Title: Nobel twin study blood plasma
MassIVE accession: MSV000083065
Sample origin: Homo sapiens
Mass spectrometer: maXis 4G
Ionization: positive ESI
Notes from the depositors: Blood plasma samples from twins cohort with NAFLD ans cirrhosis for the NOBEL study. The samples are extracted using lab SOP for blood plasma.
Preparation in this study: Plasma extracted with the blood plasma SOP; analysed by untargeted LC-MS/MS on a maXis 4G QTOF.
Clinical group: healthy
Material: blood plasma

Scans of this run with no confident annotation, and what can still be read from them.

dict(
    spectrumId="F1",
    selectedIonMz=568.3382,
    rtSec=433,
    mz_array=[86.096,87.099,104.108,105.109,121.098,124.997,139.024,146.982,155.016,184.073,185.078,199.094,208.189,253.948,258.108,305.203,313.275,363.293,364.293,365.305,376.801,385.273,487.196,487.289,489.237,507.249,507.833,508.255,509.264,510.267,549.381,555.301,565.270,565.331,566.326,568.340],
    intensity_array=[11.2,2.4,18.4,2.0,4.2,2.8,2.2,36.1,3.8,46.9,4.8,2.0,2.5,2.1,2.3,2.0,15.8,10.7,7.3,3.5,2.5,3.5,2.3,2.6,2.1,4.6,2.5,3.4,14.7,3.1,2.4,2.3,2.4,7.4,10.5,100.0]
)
Best ion formula, uncertain: C28H52NNaO7P+. Likely class: Glycerophospholipids. (p = 0.74).
Peak assignments: m/z 86.096 C5H12N+ | m/z 104.108 C5H14NO+ | m/z 146.982 C2H5NaO4P+ | m/z 199.094 C8H16NaO4+ | m/z 313.275 C19H37O3+ | m/z 363.293 C26H37N+• | m/z 365.305 C23H41O3+ | m/z 509.264 C25H43NaO7P+ (loss of C3H9N) | m/z 568.340 C28H52NNaO7P+ (precursor)

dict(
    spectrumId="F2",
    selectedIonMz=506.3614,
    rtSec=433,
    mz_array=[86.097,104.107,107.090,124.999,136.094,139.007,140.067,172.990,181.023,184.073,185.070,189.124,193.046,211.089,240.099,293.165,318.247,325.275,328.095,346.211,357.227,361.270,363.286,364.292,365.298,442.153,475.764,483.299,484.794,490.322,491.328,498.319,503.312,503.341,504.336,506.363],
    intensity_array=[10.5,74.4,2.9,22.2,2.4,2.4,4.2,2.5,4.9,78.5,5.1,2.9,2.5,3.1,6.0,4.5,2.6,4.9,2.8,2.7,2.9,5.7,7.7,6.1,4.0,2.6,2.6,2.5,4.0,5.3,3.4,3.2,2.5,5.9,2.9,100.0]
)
Composition C26H53NO6P+; not identified further. Likely class: Glycerophospholipids. A better scan would help confirm this. (p = 0.98).
Peak assignments: m/z 86.097 C5H12N+ | m/z 104.107 C5H14NO+ | m/z 124.999 C2H6O4P+ | m/z 184.073 C5H15NO4P+ | m/z 325.275 C20H37O3+ (loss of C6H16NO3P) | m/z 506.363 C26H53NO6P+ (precursor)

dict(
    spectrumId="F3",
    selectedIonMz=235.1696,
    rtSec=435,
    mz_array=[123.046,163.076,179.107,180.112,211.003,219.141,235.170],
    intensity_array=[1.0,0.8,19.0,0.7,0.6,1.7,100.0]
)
Likely 3,5-Ditert-butyl-4-hydroxybenzaldehyde, CC(C)(C)c1cc(C=O)cc(C(C)(C)C)c1O (C15H22O2, [M+H]+). A better scan would help confirm this. (p = 0.74).
Peak assignments: m/z 163.076 C10H11O2+ (loss of C5H12) | m/z 179.107 C11H15O2+ (*c1cc(C=O)cc(C(C)(C)C)c1O) | m/z 235.170 C15H23O2+ (precursor)
Ranked candidates for C15H22O2 [M+H]+: 3,5-Ditert-butyl-4-hydroxybenzaldehyde, CC(C)(C)c1cc(C=O)cc(C(C)(C)C)c1O 74% | 3,5-Di-tert-butylsalicylaldehyde, CC(C)(C)c1cc(C=O)c(O)c(C(C)(C)C)c1 11% | something else 15%

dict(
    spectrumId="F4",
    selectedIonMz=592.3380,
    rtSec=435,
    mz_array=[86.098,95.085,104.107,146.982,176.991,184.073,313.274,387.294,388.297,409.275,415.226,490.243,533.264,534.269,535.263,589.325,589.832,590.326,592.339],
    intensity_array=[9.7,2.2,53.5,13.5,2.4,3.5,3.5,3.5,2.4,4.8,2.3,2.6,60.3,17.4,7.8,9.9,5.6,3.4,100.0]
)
Tentatively the lipid LPC 22:5 (C30H52NO7P, [M+Na]+). (p = 0.54).
Peak assignments: m/z 104.107 C5H14NO+ | m/z 146.982 C2H5NaO4P+ | m/z 313.274 C19H37O3+ | m/z 409.275 C27H37O3+ (loss of C3H15NNaO4P) | m/z 533.264 C27H43NaO7P+ (loss of C3H9N) | m/z 592.339 C30H52NNaO7P+ (precursor)

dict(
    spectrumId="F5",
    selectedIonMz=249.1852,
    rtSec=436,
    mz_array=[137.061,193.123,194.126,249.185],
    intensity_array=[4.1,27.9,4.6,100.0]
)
Likely 3',5'-Bis(tert-butyl)-4'-hydroxyacetophenone, CC(=O)c1cc(C(C)(C)C)c(O)c(C(C)(C)C)c1 (C16H24O2, [M+H]+). (p = 0.76).
Peak assignments: m/z 137.061 C8H9O2+ (loss of C8H16) | m/z 193.123 C12H17O2+ (*c1cc(C(C)=O)cc(C(C)(C)C)c1O) | m/z 249.185 C16H25O2+ (precursor)
Ranked candidates for C16H24O2 [M+H]+: 3',5'-Bis(tert-butyl)-4'-hydroxyacetophenone, CC(=O)c1cc(C(C)(C)C)c(O)c(C(C)(C)C)c1 76% | 1-(3,5-dibutyl-4-hydroxyphenyl)ethanone, CCCCc1cc(C(C)=O)cc(CCCC)c1O 4% | something else 20%

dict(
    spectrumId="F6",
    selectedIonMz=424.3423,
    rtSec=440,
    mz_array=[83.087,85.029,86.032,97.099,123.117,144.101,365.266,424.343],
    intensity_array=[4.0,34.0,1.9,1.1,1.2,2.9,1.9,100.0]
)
Composition C25H46NO4+; not identified further. A better scan would help confirm this. (p = 0.97).
Peak assignments: m/z 85.029 C4H5O2+ | m/z 144.101 C7H14NO2+ | m/z 424.343 C25H46NO4+ (precursor)

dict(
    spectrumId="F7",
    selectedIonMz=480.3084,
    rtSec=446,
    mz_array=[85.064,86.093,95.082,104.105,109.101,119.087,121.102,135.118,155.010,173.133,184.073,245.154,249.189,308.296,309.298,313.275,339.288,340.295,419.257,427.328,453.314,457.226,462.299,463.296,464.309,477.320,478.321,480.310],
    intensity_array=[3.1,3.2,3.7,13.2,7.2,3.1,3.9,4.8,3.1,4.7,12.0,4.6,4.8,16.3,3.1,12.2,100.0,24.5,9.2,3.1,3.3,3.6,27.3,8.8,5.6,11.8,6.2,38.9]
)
Composition C23H47NO7P+; not identified further.

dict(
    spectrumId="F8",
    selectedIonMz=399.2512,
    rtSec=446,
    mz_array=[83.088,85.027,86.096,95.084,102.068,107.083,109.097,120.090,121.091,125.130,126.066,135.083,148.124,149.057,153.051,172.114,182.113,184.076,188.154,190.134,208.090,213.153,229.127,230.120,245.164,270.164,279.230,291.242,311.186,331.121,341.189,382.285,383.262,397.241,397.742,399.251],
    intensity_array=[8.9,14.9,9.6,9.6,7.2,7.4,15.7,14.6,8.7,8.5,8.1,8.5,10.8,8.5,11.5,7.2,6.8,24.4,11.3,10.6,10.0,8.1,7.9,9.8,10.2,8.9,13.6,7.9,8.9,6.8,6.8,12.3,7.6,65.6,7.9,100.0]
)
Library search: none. No confident formula. Small ions: 126.066 C5H8N3O+, 86.096 C5H12N+.

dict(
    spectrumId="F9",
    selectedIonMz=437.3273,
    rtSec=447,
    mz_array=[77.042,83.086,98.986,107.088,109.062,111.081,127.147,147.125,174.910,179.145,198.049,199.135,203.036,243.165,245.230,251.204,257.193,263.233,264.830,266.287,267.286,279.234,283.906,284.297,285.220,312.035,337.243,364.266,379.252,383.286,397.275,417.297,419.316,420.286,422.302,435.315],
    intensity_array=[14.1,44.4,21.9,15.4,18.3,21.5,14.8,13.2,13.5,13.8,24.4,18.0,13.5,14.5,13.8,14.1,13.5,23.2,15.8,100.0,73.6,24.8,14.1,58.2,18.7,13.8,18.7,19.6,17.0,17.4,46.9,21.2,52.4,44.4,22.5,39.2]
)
Best ion formula, uncertain: C26H45O5+. Another ion of the same compound would help confirm this. Much of the strong signal is not assigned to this ion.

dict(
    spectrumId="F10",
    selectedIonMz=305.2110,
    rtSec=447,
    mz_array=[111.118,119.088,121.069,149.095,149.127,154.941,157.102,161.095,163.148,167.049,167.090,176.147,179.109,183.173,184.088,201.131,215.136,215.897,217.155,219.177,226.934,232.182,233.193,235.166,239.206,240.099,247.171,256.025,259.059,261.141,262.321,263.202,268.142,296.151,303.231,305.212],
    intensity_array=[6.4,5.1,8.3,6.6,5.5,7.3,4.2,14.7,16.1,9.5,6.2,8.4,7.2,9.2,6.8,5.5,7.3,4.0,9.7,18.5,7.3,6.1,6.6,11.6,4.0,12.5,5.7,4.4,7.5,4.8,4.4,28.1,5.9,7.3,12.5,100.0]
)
Best ion formula, uncertain: C19H29O3+. A better scan would help confirm this.

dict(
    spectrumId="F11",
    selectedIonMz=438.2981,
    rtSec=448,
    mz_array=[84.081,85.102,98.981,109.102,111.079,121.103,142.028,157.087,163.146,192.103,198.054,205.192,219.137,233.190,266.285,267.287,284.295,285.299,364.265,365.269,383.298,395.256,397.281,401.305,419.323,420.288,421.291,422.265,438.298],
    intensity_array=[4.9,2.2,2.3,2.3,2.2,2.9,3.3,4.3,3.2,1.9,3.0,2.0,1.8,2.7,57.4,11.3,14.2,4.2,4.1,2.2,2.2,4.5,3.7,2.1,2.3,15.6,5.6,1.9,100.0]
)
Likely the lipid LPE O-16:1 (C21H44NO6P, [M+H]+). (p = 0.87).
Peak assignments: m/z 84.081 C5H10N+ | m/z 109.102 C8H13+ | m/z 157.087 C8H13O3+ | m/z 233.190 C16H25O+ | m/z 266.285 C18H36N+ (loss of C3H9O6P) | m/z 284.295 C18H38NO+ (loss of C3H7O5P) | m/z 395.256 C19H40O6P+ (loss of C2H5N) | m/z 420.288 C21H43NO5P+ (loss of H2O) | m/z 438.298 C21H45NO6P+ (precursor)

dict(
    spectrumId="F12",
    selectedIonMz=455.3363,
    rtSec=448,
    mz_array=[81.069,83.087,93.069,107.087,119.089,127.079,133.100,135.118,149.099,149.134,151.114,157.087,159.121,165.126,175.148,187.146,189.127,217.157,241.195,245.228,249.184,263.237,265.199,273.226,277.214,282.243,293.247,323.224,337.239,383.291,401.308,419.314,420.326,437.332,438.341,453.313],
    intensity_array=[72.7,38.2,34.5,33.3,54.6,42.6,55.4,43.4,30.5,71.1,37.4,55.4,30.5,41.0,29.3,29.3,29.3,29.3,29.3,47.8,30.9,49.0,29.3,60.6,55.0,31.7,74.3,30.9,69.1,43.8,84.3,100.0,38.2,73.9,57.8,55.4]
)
Best ion formula, uncertain: C26H47O6+. A better scan would help confirm this.

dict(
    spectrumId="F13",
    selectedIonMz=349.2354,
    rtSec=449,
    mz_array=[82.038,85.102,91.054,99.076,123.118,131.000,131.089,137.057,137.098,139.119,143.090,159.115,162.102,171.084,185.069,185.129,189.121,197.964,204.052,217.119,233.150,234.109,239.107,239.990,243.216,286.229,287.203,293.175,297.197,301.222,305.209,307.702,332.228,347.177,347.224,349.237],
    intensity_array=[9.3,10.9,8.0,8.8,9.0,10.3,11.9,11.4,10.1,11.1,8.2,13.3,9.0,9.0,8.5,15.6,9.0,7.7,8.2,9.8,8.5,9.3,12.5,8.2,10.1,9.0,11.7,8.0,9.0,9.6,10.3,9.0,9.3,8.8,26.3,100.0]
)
Best ion formula, uncertain: C19H34NaO4+. Another ion of the same compound would help confirm this.

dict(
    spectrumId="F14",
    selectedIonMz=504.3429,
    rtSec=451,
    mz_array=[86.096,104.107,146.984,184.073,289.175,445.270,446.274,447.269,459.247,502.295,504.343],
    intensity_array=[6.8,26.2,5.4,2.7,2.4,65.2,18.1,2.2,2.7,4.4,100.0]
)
Tentatively the lipid LPC O-16:0 (C24H52NO6P, [M+Na]+). A better scan would help confirm this. (p = 0.53).
Peak assignments: m/z 86.096 C5H12N+ | m/z 104.107 C5H14NO+ | m/z 146.984 C4H4O4P+ | m/z 445.270 C21H43NaO6P+ (loss of C3H9N) | m/z 504.343 C24H52NNaO6P+ (precursor)

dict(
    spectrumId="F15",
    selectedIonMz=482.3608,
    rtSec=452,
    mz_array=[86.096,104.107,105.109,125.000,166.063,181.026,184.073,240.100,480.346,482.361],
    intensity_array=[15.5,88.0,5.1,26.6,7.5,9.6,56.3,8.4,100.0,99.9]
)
Likely the lipid LPC O-16:0 (C24H52NO6P, [M+H]+). (p = 0.74).
Peak assignments: m/z 86.096 C5H12N+ | m/z 104.107 C5H14NO+ | m/z 125.000 C2H6O4P+ | m/z 166.063 C5H13NO3P+ | m/z 181.026 C5H10O5P+ | m/z 184.073 C5H15NO4P+ | m/z 240.100 C8H19NO5P+ | m/z 482.361 C24H53NO6P+ (precursor)
